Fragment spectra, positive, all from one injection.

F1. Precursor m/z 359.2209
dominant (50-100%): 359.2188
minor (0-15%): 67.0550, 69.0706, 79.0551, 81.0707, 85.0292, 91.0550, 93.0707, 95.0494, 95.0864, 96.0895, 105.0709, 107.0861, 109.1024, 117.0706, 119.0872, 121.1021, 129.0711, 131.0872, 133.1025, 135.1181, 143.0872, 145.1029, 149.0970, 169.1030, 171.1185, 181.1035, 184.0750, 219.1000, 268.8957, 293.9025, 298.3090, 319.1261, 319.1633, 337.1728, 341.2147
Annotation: Main product ions: 95.0864 C7H11+, 85.0292 C4H5O2+, 81.0707 C6H9+, 79.0551 C6H7+. Best ion formula, uncertain: C20H32NaO4+. (p = 0.71). Observed at 5.0 min.
Candidates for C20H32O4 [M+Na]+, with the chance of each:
- Prostaglandin A1, CCCCCC(O)C=CC1C=CC(=O)C1CCCCCCC(=O)O: 0.11
- something else: 0.89

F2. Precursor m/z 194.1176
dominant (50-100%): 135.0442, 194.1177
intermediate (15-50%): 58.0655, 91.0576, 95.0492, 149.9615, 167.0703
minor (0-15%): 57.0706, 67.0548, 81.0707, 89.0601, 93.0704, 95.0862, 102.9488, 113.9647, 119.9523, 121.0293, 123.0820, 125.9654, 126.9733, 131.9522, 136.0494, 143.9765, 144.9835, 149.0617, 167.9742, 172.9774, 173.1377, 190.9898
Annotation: Peaks explained: 135.0442 C8H7O2+, 95.0492 C6H7O+, 81.0707 C6H9+, 58.0655 C3H8N+. Ion C11H16NO2+, likely [M+H]+ of C11H15NO2; structure open. Observed at 5.1 min.

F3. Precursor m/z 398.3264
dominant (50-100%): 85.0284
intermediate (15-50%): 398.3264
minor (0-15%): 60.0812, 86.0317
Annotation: Fragments: 85.0284 C4H5O2+, 60.0812 C3H10N+. Best ion formula, uncertain: C23H44NO4+. (p = 0.80). Observed at 5.1 min.

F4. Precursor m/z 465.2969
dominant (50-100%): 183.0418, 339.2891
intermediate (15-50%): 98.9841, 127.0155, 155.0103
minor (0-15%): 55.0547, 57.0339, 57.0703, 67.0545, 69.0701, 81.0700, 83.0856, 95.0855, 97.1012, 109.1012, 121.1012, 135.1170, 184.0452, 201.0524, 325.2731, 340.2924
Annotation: Fragments: 339.2891 C21H39O3+, 183.0418 C5H12O5P+, 155.0103 C3H8O5P+, 127.0155 C2H8O4P+, 98.9841 H4O4P+, 69.0701 C5H9+. Tentatively CCCCCCCCC=CCCCCCCCC(=O)OCC(O)COP(=O)(O)OCC or a related isomer (C23H45O7P, [M+H]+). Class: Glycerophospholipids. (p = 0.52). Observed at 5.1 min.
Candidates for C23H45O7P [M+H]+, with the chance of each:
- CCCCCCCCC=CCCCCCCCC(=O)OCC(O)COP(=O)(O)OCC: 0.46
- CCCCCCCCC=CCCCCCCCC(=O)OCC(O)COP(=O)(OC)OC: 0.10
- something else: 0.44

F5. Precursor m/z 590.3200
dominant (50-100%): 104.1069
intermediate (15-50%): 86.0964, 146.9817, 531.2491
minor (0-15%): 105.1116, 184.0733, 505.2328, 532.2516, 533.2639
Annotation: Main product ions: 531.2491 C27H41NaO7P+, 104.1069 C5H14NO+. A weak lead: LPC 22:6, C30H50NO7P, [M+Na]+. (p = 0.69). Observed at 5.1 min.

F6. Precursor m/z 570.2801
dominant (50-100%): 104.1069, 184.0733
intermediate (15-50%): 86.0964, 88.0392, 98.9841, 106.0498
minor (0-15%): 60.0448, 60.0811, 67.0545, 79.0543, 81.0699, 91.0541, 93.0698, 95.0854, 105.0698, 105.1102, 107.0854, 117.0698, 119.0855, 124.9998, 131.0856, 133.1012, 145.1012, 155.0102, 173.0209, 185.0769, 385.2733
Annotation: Peaks explained: 184.0733 C5H15NO4P+, 104.1069 C5H14NO+. A weak lead: LPS 22:6, C28H44NO9P, [M+H]+. (p = 0.63). Observed at 5.1 min.

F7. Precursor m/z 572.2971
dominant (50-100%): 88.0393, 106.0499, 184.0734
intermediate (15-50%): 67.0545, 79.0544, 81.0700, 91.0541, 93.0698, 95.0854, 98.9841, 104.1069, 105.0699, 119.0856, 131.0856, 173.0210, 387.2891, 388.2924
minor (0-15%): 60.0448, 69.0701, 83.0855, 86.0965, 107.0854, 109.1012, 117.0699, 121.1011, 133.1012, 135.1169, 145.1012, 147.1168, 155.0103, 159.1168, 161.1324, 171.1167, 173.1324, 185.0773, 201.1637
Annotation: Main product ions: 184.0734 C5H15NO4P+, 106.0499 C3H8NO3+, 88.0393 C3H6NO2+. Probably LPS 22:5, C28H46NO9P, as [M+H]+. (p = 0.71). Observed at 5.2 min.

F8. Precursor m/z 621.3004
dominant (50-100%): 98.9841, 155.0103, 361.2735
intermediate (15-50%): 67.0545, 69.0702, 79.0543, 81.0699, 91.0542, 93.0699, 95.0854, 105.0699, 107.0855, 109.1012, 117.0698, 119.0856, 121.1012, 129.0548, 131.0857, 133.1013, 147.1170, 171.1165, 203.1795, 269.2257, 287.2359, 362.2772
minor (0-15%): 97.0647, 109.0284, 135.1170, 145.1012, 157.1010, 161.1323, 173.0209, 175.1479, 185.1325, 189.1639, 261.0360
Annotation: A weak lead: LPI 20:4, C29H49O12P, [M+H]+. (p = 0.64). Observed at 5.2 min.

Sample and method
Species: Mus musculus
Mass spectrometer: Q-Exactive
Preparation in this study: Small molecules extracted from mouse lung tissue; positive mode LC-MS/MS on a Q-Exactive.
Latitude and longitude as deposited: 32.84 N, 117.26 W
Method: positive mode LC-MS/MS, Q-Exactive
Genotype: LDLR knockout
Setting: On counter
Treatment: air control
Medium: high-fat diet
Material: lung tissue
Time: 4 weeks
Project: Mouse Lung Tissue Extract
Keywords: Mouse, Lung
Accession: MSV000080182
